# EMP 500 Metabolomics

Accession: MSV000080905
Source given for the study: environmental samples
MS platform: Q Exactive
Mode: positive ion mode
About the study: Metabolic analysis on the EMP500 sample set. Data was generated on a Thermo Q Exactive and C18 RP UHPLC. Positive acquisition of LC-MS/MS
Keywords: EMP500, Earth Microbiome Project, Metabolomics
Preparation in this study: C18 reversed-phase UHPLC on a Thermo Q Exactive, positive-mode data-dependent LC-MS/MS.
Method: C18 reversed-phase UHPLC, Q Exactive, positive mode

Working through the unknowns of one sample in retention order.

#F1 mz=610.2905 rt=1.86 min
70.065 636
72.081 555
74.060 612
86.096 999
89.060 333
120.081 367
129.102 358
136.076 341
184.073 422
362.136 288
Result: By mass alone: 136.076 C8H10NO+, 129.102 C6H13N2O+, 120.081 C8H10N+, 89.060 C4H9O2+, 86.096 C5H12N+, 74.060 C3H8NO+, 72.081 C4H10N+, 70.065 C4H8N+. Often a marker: 136.076 (tyrosine immonium), 120.081 (phenylalanine immonium), 89.060 (polyethylene glycol unit); isomers are possible. Formula: undetermined. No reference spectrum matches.

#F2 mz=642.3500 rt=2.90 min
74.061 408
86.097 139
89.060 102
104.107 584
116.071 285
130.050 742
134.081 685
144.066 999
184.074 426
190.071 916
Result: By mass alone: 144.066 C6H10NO3+, 134.081 C5H12NO3+, 130.050 C5H8NO3+, 116.071 C5H10NO2+, 104.107 C5H14NO+, 89.060 C4H9O2+, 86.097 C5H12N+, 74.061 C3H8NO+. Often a marker: 104.107 (choline); isomers are possible. Formula: undetermined. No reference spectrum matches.

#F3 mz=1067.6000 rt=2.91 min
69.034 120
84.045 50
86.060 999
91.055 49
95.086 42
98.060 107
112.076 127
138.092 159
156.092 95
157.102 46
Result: By mass alone: 138.092 C8H12NO+, 112.076 C6H10NO+, 98.060 C5H8NO+, 86.060 C4H8NO+, 84.045 C4H6NO+, 69.034 C4H5O+. Formula: undetermined. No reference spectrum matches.

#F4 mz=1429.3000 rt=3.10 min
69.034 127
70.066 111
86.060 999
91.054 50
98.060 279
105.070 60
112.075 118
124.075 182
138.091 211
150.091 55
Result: By mass alone: 150.091 C9H12NO+, 138.091 C8H12NO+, 105.070 C8H9+, 98.060 C5H8NO+, 91.054 C7H7+, 86.060 C4H8NO+, 70.066 C4H8N+, 69.034 C4H5O+. Formula: undetermined. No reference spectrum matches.

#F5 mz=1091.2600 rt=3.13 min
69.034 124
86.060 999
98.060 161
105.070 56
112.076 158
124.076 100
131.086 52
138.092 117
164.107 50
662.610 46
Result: By mass alone: 138.092 C8H12NO+, 131.086 C10H11+, 124.076 C7H10NO+, 112.076 C6H10NO+, 105.070 C8H9+, 98.060 C5H8NO+, 86.060 C4H8NO+, 69.034 C4H5O+. Formula: undetermined. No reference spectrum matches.

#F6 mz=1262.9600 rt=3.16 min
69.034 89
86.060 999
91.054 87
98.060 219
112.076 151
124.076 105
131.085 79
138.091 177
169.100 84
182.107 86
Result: By mass alone: 138.091 C8H12NO+, 131.085 C10H11+, 124.076 C7H10NO+, 112.076 C6H10NO+, 98.060 C5H8NO+, 91.054 C7H7+, 86.060 C4H8NO+, 69.034 C4H5O+. Formula: undetermined. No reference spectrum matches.

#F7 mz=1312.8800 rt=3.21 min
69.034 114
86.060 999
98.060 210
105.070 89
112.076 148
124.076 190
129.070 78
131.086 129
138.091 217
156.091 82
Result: By mass alone: 138.091 C8H12NO+, 131.086 C10H11+, 129.070 C10H9+, 124.076 C7H10NO+, 112.076 C6H10NO+, 105.070 C8H9+, 98.060 C5H8NO+, 86.060 C4H8NO+, 69.034 C4H5O+. Formula: undetermined. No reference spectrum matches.

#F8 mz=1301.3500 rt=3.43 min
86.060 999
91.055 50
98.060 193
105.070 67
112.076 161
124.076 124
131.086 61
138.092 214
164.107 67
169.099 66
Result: By mass alone: 138.092 C8H12NO+, 131.086 C10H11+, 124.076 C7H10NO+, 112.076 C6H10NO+, 105.070 C8H9+, 98.060 C5H8NO+, 91.055 C7H7+, 86.060 C4H8NO+. Formula: undetermined. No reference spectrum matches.

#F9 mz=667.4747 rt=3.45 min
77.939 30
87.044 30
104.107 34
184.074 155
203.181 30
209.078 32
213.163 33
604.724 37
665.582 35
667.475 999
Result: By mass alone: 104.107 C5H14NO+, 87.044 C4H7O2+. Often a marker: 104.107 (choline); isomers are possible. Formula: undetermined. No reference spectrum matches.
